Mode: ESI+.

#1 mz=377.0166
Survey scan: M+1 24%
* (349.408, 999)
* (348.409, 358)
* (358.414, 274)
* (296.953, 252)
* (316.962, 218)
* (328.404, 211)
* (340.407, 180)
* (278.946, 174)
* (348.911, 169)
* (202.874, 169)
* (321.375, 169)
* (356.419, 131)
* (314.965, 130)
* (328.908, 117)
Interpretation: Reads as inorganic or metal-containing ion. This scan alone may not settle the call. Observed at 18.8 min. CE 32.

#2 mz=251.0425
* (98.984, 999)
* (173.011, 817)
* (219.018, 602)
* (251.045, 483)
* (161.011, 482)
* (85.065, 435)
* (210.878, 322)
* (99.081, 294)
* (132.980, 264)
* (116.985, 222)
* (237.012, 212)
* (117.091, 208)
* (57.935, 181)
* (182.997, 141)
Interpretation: By mass alone: 85.065 C5H9O+. No formula scored well. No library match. The spectrum may be mixed. Observed at 18.8 min. CE 32.

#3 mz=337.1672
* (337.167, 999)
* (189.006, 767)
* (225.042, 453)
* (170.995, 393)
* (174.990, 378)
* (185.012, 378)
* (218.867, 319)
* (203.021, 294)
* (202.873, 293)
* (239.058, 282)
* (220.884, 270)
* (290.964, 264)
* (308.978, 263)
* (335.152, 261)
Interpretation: Reads as metal adduct ion. The spectrum may be mixed. Observed at 18.8 min. CE 32.

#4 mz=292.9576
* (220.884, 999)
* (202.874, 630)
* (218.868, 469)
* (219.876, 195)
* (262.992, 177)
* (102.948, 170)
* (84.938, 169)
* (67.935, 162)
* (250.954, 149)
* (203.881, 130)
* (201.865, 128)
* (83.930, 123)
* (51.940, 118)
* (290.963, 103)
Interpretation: Reads as inorganic or metal-containing ion. Observed at 18.8 min. CE 32.

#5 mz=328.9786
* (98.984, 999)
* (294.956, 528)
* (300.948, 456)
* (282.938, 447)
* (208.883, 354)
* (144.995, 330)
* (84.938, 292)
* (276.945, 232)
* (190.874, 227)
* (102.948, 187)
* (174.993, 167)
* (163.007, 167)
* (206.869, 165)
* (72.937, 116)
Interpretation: Reads as inorganic or metal-containing ion. Observed at 18.8 min. CE 32.

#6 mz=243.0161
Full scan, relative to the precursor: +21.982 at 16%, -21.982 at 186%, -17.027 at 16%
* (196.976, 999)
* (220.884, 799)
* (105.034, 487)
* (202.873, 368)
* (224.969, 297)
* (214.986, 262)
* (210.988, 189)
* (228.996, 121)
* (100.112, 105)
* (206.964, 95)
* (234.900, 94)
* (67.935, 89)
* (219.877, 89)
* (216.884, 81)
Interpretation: Reads as inorganic or metal-containing ion. Observed at 18.8 min. CE 32.

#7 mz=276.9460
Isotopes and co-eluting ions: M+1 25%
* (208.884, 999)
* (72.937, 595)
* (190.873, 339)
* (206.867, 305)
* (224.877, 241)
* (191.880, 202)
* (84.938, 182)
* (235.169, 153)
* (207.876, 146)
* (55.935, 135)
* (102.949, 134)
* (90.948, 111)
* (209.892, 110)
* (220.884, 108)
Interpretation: Reads as inorganic or metal-containing ion. Observed at 18.8 min. CE 32.

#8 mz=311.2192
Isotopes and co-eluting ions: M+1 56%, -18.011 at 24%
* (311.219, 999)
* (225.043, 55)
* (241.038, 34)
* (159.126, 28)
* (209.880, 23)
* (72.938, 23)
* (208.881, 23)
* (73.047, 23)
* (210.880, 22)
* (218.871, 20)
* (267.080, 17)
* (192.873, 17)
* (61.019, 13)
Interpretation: Likely magnesium adduct ion: MgC18H32ONa+. Observed at 18.8 min. CE 32.

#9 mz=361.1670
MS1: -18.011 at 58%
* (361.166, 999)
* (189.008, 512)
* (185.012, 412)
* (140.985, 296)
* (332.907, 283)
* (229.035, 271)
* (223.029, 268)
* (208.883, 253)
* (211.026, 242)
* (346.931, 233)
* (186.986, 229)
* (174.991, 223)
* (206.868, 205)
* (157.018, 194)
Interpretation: Reads as metal adduct ion. This scan alone may not settle the call. Observed at 18.8 min. CE 32.

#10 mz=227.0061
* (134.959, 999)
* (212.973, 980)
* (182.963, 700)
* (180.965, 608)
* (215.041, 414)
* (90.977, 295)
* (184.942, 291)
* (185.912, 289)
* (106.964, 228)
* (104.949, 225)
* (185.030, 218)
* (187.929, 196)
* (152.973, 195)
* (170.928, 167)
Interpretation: Reads as inorganic or metal-containing ion. The spectrum may be mixed. Observed at 18.8 min. CE 32.

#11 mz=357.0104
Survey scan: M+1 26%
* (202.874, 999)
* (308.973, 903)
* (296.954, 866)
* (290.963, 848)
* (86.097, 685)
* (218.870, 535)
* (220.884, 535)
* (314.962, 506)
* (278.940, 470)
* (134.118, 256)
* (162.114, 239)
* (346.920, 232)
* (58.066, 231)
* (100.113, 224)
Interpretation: Reads as inorganic or metal-containing ion. Observed at 18.8 min. CE 32.

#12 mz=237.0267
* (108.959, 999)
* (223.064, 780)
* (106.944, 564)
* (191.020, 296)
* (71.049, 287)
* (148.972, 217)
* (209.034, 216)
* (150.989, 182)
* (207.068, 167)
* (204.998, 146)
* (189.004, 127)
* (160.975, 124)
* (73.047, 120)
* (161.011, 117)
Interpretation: By mass alone: 71.049 C4H7O+. No formula scored well. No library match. The spectrum may be mixed. Observed at 18.8 min. CE 32.

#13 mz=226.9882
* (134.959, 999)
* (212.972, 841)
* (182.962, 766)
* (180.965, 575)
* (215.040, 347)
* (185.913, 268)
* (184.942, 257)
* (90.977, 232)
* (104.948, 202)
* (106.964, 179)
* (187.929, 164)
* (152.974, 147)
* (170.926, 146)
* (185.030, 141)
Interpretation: Reads as inorganic or metal-containing ion. The spectrum may be mixed. Observed at 18.8 min. CE 32.

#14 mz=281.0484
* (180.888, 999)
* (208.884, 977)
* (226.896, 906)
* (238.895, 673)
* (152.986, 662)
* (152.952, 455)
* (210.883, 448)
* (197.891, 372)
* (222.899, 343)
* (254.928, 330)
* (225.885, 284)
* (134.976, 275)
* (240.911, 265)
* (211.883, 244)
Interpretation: Reads as inorganic or metal-containing ion. The spectrum may be mixed. Observed at 18.8 min. CE 32.

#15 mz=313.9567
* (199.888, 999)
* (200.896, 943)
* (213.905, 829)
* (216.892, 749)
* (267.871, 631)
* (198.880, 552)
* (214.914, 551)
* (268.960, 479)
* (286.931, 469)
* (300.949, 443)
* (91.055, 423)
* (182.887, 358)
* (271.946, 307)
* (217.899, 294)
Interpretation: Reads as inorganic or metal-containing ion. Observed at 18.8 min. CE 32.

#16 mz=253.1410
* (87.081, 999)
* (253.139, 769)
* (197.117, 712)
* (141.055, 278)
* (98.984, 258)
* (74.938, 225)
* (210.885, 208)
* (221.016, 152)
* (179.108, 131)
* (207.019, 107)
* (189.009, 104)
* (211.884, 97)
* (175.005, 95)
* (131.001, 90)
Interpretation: By mass alone: 87.081 C5H11O+. No formula scored well. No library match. The spectrum may be mixed. Observed at 18.8 min. CE 32.

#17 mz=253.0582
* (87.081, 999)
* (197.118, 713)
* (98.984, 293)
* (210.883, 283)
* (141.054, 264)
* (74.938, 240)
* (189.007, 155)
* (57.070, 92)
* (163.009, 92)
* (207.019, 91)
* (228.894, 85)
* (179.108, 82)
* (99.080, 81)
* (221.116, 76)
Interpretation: By mass alone: 99.080 C6H11O+, 87.081 C5H11O+, 57.070 C4H9+. No formula scored well. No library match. The spectrum may be mixed. Observed at 18.8 min. CE 32.

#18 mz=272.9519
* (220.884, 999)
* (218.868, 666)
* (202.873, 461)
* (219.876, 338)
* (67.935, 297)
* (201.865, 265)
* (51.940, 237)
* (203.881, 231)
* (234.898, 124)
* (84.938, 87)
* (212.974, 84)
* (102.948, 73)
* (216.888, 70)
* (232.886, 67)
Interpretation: Reads as inorganic or metal-containing ion. The spectrum may be mixed. Observed at 18.8 min. CE 32.

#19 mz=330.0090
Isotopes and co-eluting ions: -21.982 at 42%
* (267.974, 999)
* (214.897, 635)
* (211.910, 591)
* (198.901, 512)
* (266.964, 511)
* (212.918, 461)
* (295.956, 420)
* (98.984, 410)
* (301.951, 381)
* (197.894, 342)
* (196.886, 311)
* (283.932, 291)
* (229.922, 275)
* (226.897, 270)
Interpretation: Reads as inorganic or metal-containing ion. Observed at 18.8 min. CE 32.

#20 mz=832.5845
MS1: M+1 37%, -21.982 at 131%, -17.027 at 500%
* (146.982, 999) <C2H5NaO4P+>
* (649.535, 914)
* (86.097, 640) <C5H12N+>
* (773.530, 495)
* (648.570, 387)
* (772.560, 184) <C44H80NNaO6P+>
* (184.073, 81)
* (71.073, 79)
* (95.086, 71) <C7H11+>
* (341.304, 69)
* (81.070, 65) <C6H9+>
* (627.532, 54) <C39H72NaO4+>
* (67.055, 51) <C5H7+>
* (91.054, 45) <C7H7+>
Interpretation: Likely the lipid PC 38:4 (C46H84NO8P, [M+Na]+). Another ion of the same compound would help confirm this. Observed at 18.8 min. CE 32.

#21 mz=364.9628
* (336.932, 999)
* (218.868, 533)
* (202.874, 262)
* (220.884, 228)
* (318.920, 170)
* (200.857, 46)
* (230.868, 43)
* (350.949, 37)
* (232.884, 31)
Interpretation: Reads as inorganic or metal-containing ion. Observed at 18.8 min. CE 32.

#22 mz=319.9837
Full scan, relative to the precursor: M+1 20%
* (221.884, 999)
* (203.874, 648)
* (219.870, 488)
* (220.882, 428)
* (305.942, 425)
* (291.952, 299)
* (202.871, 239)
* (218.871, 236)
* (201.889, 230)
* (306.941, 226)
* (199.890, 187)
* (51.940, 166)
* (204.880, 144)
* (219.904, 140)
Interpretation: Reads as inorganic or metal-containing ion. Observed at 18.8 min. CE 32.

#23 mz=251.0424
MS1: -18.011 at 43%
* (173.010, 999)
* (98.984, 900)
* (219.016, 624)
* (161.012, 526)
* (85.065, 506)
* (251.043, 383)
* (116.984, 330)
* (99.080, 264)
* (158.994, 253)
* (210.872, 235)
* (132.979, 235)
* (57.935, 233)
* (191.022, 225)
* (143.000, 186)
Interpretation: Losses from the precursor: CH4O to 219.016, C2H4O2 to 191.022. By mass alone: 99.080 C6H11O+, 85.065 C5H9O+. No formula scored well. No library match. Observed at 18.8 min. CE 32.

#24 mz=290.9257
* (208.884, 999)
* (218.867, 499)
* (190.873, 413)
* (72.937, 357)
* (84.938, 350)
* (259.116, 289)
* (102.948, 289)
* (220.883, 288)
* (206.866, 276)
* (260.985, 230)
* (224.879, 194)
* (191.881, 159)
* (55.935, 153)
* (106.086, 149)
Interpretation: Reads as inorganic or metal-containing ion. Observed at 18.8 min. CE 32.

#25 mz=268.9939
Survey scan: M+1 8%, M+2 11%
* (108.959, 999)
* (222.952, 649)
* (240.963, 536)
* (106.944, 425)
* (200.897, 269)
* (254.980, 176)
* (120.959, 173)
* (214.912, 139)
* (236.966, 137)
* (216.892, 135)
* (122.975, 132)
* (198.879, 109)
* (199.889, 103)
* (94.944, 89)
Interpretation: Reads as inorganic or metal-containing ion. Observed at 18.9 min. CE 32.

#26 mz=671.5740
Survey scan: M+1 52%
* (671.576, 999) <precursor>
* (303.229, 486) <C18H32NaO2+>
* (147.116, 43) <C11H15+>
* (369.344, 42)
* (161.132, 39) <C12H17+>
* (109.101, 36) <C8H13+>
* (95.086, 34) <C7H11+>
* (264.269, 24)
* (121.102, 22) <C9H13+>
* (175.150, 22)
* (81.070, 19)
* (135.117, 19)
* (149.133, 17)
Interpretation: Tentatively the lipid CE 18:2 (C45H76O2, [M+Na]+). Observed at 18.9 min. CE 32.

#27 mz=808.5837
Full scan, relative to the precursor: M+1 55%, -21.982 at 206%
* (146.982, 999) <C2H5NaO4P+>
* (625.517, 413)
* (86.096, 344) <C5H12N+>
* (808.583, 257) <precursor>
* (749.510, 239) <C41H75NaO8P+>
* (603.535, 131)
* (95.086, 82) <C7H11+>
* (81.070, 79) <C6H9+>
* (67.055, 59) <C5H7+>
* (184.074, 55)
* (109.101, 45) <C8H13+>
* (57.070, 41) <C4H9+>
* (71.073, 38)
* (71.086, 35)
Interpretation: Ion C44H84NNaO8P+, likely [M+Na]+ of C44H84NO8P; structure open. Likely class: Glycerophospholipids. Observed at 18.9 min. CE 32.

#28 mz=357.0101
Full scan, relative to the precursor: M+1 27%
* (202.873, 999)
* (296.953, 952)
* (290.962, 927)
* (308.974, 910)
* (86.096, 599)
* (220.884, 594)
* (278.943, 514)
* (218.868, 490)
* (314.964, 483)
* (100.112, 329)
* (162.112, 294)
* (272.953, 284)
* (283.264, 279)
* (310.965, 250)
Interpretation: Reads as inorganic or metal-containing ion. Observed at 18.9 min. CE 32.

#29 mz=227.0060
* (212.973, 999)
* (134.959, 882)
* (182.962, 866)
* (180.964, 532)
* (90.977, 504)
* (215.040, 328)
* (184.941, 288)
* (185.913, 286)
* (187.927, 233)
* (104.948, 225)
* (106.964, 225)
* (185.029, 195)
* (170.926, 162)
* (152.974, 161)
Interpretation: Reads as inorganic or metal-containing ion. The spectrum may be mixed. Observed at 18.9 min. CE 32.

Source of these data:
Organism: Homo sapiens
MS platform: Thermo Q Exactive HF-X Orbitrap
Preparation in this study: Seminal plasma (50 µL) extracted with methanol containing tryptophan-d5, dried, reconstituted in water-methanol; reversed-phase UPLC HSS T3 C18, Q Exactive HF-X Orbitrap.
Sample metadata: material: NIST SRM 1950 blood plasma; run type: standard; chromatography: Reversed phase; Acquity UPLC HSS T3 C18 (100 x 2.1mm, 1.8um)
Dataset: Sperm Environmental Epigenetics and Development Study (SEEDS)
